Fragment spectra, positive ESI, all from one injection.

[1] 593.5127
313.2761  121; 337.2708  94; 369.3538  98; 575.5041  999 = C37H67O4+ loss of H2O; 593.5140  320 = C37H69O5+ (precursor)
-> C37H69O5+; most likely C37H68O5 as [M+H]+. No structure assigned. Class: Glycerolipids. A better scan would help confirm this. Eluted at 462 s.

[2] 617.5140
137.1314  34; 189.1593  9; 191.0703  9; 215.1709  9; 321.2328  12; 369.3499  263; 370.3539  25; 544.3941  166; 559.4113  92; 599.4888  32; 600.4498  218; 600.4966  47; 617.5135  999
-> Ion formula C39H69O5+; adduct and structure open. Eluted at 447 s.

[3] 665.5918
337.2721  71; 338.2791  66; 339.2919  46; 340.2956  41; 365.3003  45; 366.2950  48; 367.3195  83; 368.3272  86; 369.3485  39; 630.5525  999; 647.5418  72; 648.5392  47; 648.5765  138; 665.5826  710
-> Best ion formula, uncertain: C41H78NO5+. The selected precursor is its M+1 isotope peak. Eluted at 494 s.

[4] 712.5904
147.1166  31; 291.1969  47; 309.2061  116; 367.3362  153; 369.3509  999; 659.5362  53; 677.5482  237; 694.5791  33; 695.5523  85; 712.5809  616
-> Ranked ion formulas (unconfirmed): C45H78NO5+ (86% of fragment height). Eluted at 449 s.

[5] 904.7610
595.4695  105; 613.4819  37; 851.7092  999 = C55H95O6+ loss of 2 H2O + NH3; 869.7121  118; 904.7482  160
-> Best ion formula, uncertain: C55H102NO8+. Eluted at 466 s.

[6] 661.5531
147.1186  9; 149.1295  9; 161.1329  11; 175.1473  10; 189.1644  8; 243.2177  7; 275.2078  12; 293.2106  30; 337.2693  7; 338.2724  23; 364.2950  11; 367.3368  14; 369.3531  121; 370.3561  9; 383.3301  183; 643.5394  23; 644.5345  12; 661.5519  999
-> By mass alone: 161.1329 C12H17+. Ranked ion formulas (unconfirmed): C40H73N2O5+ (86% of fragment height). Eluted at 448 s.

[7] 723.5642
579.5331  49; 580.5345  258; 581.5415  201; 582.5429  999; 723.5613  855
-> Ranked ion formulas (unconfirmed): C38H80N2O8P+ (95% of fragment height). Eluted at 440 s.

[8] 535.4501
121.1021  12 = C9H13+; 133.1020  17 = C10H13+; 135.1156  19; 147.1189  11; 161.1326  22 = C12H17+; 233.1496  11; 247.1712  20; 259.2498  20; 273.2543  13; 309.2371  18; 327.2255  17; 341.2483  17 = C23H33O2+; 367.3321  19; 369.3507  186 = C27H45+; 423.3296  19; 517.4028  44; 518.4155  15; 535.4485  999 = C37H59O2+ (precursor)
-> Best ion formula, uncertain: C37H59O2+. Eluted at 506 s.
Structure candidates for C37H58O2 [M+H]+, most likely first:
CC(C)CCCC(C)C1CCC2C3CC=C4CC(OC(=O)C5CC=CC6CCCC65)CCC4(C)C3CCC12C 22%
CC(C)CCCC(C)C1CCC2C3CC=C4CC(OC(=O)CC(C)(C)C5C=CC=C5)CCC4(C)C3CCC12C 7%
CC=CC=CC=CC(=O)OC1CCC2(C)C(=CCC3C2CCC2(C)C(C(C)CCC(CC)C(C)C)CCC32)C1 5%
not listed 66%

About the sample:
Source: Rattus norvegicus
Run details: material: plasma; time: 52 weeks of diet; method: reversed phase LC-QTOF; treatment: ad libitum feeding; genotype: high capacity runner; feeding state: Fast
Dataset: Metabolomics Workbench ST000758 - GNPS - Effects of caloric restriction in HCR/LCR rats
